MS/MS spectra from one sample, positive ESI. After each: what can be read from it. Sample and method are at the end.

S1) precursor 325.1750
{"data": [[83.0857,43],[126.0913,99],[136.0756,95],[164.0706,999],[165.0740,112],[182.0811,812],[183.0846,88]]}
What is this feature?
Ion formula probably C16H25N2O5+. The call may need more than this one scan. It comes off at 2.3 min.
Peak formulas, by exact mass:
83.0857 C6H11+
126.0913 C7H12NO+
136.0756 C8H10NO+
164.0706 C9H10NO2+
182.0811 C9H12NO3+

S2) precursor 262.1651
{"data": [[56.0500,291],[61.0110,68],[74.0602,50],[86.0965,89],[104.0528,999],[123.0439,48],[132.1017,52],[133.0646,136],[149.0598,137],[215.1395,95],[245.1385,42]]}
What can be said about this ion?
Ion formula probably C12H24NO5+. A better scan would help confirm this. Much of the strong signal is not assigned to this ion. It comes off at 2.3 min.

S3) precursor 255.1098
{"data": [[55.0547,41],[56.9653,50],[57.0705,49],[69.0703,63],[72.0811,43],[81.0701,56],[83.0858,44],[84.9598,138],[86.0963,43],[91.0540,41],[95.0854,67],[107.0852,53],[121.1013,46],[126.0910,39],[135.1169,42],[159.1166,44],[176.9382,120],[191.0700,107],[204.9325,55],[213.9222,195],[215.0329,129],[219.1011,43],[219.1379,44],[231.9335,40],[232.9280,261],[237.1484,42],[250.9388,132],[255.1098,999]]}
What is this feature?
The ion is C13H16N2NaO2+. Another ion of the same compound would help confirm this. It comes off at 2.3 min.

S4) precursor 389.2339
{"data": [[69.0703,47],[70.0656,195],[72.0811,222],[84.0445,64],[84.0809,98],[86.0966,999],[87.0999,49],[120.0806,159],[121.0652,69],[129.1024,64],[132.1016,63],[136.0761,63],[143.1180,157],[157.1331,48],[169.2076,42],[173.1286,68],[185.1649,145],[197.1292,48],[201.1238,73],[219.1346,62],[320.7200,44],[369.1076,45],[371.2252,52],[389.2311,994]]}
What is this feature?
By mass alone: 136.0761 C8H10NO+, 120.0806 C8H10N+, 86.0966 C5H12N+, 84.0809 C5H10N+, 84.0445 C4H6NO+, 72.0811 C4H10N+, 70.0656 C4H8N+. Commonly read as 120.0806 (phenylalanine immonium), 86.0966 (leucine or isoleucine immonium), 70.0656 (proline immonium), though other structures fit. It comes off at 2.4 min.

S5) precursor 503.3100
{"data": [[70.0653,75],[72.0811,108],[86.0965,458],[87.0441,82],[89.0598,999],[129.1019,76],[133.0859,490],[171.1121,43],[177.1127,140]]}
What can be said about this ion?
By mass alone: 89.0598 C4H9O2+, 87.0441 C4H7O2+, 86.0965 C5H12N+, 72.0811 C4H10N+, 70.0653 C4H8N+. Commonly read as 89.0598 (polyethylene glycol unit), 86.0965 (leucine or isoleucine immonium), though other structures fit. Tentative formulas, best first: C28H43N2O6+ (score 0.15, explains 91%). It comes off at 2.4 min.

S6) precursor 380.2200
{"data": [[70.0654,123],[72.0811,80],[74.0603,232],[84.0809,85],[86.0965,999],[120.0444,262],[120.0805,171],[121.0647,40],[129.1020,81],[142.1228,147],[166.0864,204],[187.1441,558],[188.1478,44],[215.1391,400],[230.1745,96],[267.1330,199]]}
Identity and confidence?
Tentatively Thr-Ile-Phe, CCC(C)C(NC(=O)C(N)C(C)O)C(=O)NC(Cc1ccccc1)C(=O)O or a related isomer (C19H29N3O5, [M+H]+). It comes off at 2.4 min.
Chance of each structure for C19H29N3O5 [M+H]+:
0.30 Ile-Thr-Phe, CCC(C)C(N)C(=O)NC(C(=O)NC(Cc1ccccc1)C(=O)O)C(C)O
0.08 Leu-Thr-Phe, CC(C)CC(N)C(=O)NC(C(=O)NC(Cc1ccccc1)C(=O)O)C(C)O
0.03 Thr-Ile-Phe, CCC(C)C(NC(=O)C(N)C(C)O)C(=O)NC(Cc1ccccc1)C(=O)O
0.59 not listed
Peak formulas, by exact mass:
70.0654 C4H8N+
72.0811 C4H10N+
74.0603 C3H8NO+
84.0809 C5H10N+
86.0965 C5H12N+
120.0444 C7H6NO+
120.0805 C8H10N+
121.0647 C8H9O+
129.1020 C6H13N2O+
142.1228 C8H16NO+
166.0864 C9H12NO2+
187.1441 C9H19N2O2+
215.1391 C10H19N2O3+
230.1745 C12H24NO3+
267.1330 C13H19N2O4+

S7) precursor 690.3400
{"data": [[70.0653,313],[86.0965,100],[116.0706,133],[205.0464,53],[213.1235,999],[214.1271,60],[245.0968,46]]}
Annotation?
Likely formula C30H51N5O11S ([M+H]+, ion C30H52N5O11S+). It comes off at 2.4 min.
Chance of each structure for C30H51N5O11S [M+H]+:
0.20 CSCCC(NCC(=O)C(O)C(O)C(O)CO)C(=O)NC(C)C(=O)NC(CC(C)C)C(=O)N1CCCC1C(=O)N1CCCC1C(=O)O (in silico)
0.80 not listed
Peak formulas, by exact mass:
70.0653 C4H8N+
86.0965 C5H12N+
116.0706 C5H10NO2+
205.0464 C6H9N2O6+
213.1235 C10H17N2O3+

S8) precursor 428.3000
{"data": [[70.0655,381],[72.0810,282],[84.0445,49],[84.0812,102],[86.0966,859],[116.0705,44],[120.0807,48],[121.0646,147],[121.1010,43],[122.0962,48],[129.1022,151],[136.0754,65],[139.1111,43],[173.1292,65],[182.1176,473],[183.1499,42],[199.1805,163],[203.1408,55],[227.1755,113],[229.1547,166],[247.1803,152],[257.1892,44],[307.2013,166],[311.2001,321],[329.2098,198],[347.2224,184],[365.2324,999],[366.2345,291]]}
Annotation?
By mass alone: 86.0966 C5H12N+, 84.0812 C5H10N+, 72.0810 C4H10N+, 70.0655 C4H8N+. Commonly read as 86.0966 (leucine or isoleucine immonium), 70.0655 (proline immonium), though other structures fit. It comes off at 2.4 min.

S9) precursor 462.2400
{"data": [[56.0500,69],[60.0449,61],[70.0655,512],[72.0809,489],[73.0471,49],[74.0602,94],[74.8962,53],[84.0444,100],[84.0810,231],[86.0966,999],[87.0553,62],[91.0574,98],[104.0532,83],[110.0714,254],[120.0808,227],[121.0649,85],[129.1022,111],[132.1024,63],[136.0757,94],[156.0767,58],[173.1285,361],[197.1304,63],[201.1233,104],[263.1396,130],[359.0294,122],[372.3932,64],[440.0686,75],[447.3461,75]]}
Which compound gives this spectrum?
By mass alone: 132.1024 C6H14NO2+, 120.0808 C8H10N+, 87.0553 C3H7N2O+, 86.0966 C5H12N+, 84.0810 C5H10N+, 84.0444 C4H6NO+, 74.0602 C3H8NO+, 72.0809 C4H10N+, 70.0655 C4H8N+, 60.0449 C2H6NO+, 56.0500 C3H6N+. Commonly read as 120.0808 (phenylalanine immonium), 86.0966 (leucine or isoleucine immonium), 84.0810 (lysine or pipecolate immonium), though other structures fit. It comes off at 2.4 min.

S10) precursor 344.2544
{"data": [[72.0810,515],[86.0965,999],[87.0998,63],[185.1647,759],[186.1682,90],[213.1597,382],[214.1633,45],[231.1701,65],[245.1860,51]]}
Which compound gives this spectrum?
Tentatively Val-Leu-Ile, CCC(C)C(NC(=O)C(CC(C)C)NC(=O)C(N)C(C)C)C(=O)O or a related isomer (C17H33N3O4, [M+H]+). It comes off at 2.4 min.
Chance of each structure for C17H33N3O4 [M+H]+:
0.06 Val-Ile-Ile, CCC(C)C(NC(=O)C(NC(=O)C(N)C(C)C)C(C)CC)C(=O)O
0.04 Val-Ile-Leu, CCC(C)C(NC(=O)C(N)C(C)C)C(=O)NC(CC(C)C)C(=O)O
0.03 Val-Leu-Ile, CCC(C)C(NC(=O)C(CC(C)C)NC(=O)C(N)C(C)C)C(=O)O
0.87 not listed
Peak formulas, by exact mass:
72.0810 C4H10N+
86.0965 C5H12N+
185.1647 C10H21N2O+
213.1597 C11H21N2O2+
231.1701 C11H23N2O3+
245.1860 C12H25N2O3+

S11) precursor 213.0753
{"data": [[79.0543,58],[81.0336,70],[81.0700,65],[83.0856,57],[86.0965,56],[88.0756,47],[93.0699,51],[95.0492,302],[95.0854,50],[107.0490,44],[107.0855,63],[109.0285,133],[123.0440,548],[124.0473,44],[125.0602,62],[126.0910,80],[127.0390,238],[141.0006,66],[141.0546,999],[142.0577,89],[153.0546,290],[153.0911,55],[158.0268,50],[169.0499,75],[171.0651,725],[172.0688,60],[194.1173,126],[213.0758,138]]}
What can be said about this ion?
Likely formula C10H12O5 ([M+H]+, ion C10H13O5+). It comes off at 2.4 min.
Peak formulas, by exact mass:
79.0543 C6H7+
81.0336 C5H5O+
81.0700 C6H9+
83.0856 C6H11+
93.0699 C7H9+
95.0492 C6H7O+
95.0854 C7H11+
107.0490 C7H7O+
107.0855 C8H11+
109.0285 C6H5O2+
123.0440 C7H7O2+
125.0602 C7H9O2+
127.0390 C6H7O3+
141.0546 C7H9O3+
153.0546 C8H9O3+
169.0499 C8H9O4+
171.0651 C8H11O4+
213.0758 precursor

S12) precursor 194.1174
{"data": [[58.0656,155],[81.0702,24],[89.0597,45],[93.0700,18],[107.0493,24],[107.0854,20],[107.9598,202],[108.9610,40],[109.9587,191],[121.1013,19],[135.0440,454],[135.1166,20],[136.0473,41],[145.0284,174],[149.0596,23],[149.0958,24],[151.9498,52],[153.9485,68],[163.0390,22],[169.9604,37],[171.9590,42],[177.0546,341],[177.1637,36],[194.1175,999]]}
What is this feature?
Likely formula C11H15NO2 ([M+H]+, ion C11H16NO2+). It comes off at 2.4 min.

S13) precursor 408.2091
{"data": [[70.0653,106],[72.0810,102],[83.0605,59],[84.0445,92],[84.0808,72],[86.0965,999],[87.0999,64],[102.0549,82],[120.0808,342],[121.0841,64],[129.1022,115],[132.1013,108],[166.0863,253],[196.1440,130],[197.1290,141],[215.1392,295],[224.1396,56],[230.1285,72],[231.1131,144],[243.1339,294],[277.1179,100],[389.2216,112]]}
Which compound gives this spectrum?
Tentatively Ile-Glu-Phe, CCC(C)C(N)C(=O)NC(CCC(=O)O)C(=O)NC(Cc1ccccc1)C(=O)O or a related isomer (C20H29N3O6, [M+H]+). It comes off at 2.4 min.
Chance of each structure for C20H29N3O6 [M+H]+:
0.34 Ile-Glu-Phe, CCC(C)C(N)C(=O)NC(CCC(=O)O)C(=O)NC(Cc1ccccc1)C(=O)O
0.09 Leu-Glu-Phe, CC(C)CC(N)C(=O)NC(CCC(=O)O)C(=O)NC(Cc1ccccc1)C(=O)O
0.04 Glu-Ile-Phe, CCC(C)C(NC(=O)C(N)CCC(=O)O)C(=O)NC(Cc1ccccc1)C(=O)O
0.53 not listed
Peak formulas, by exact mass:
70.0653 C4H8N+
72.0810 C4H10N+
83.0605 C4H7N2+
84.0445 C4H6NO+
84.0808 C5H10N+
86.0965 C5H12N+
102.0549 C4H8NO2+
120.0808 C8H10N+
129.1022 C6H13N2O+
132.1013 C6H14NO2+
166.0863 C9H12NO2+
196.1440 C10H18N3O+
197.1290 C10H17N2O2+
215.1392 C10H19N2O3+
224.1396 C11H18N3O2+
230.1285 C13H16N3O+
231.1131 C13H15N2O2+
243.1339 C11H19N2O4+
277.1179 C14H17N2O4+

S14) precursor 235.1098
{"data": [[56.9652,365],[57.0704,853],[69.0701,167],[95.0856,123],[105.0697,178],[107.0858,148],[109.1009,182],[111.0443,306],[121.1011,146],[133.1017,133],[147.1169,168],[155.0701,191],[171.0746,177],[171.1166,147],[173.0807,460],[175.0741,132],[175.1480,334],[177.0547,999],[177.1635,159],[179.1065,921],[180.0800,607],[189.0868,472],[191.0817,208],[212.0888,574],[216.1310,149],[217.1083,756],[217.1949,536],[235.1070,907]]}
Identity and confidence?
By mass alone: 171.1166 C13H15+, 147.1169 C11H15+, 133.1017 C10H13+, 121.1011 C9H13+, 109.1009 C8H13+, 107.0858 C8H11+, 105.0697 C8H9+, 95.0856 C7H11+, 69.0701 C5H9+, 57.0704 C4H9+. It comes off at 2.4 min.

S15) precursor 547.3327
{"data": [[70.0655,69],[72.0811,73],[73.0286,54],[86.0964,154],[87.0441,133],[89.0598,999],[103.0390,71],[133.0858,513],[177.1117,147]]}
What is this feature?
By mass alone: 103.0390 C4H7O3+, 89.0598 C4H9O2+, 87.0441 C4H7O2+, 86.0964 C5H12N+, 73.0286 C3H5O2+, 72.0811 C4H10N+, 70.0655 C4H8N+. Commonly read as 89.0598 (polyethylene glycol unit), 86.0964 (leucine or isoleucine immonium), though other structures fit. It comes off at 2.4 min.

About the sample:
Species: Rattus norvegicus
Acquired on: Q Exactive
Study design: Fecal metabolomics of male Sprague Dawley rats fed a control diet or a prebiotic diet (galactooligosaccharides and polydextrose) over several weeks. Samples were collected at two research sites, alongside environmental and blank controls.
Sample metadata: material: feces
Project: ONR RatStudy
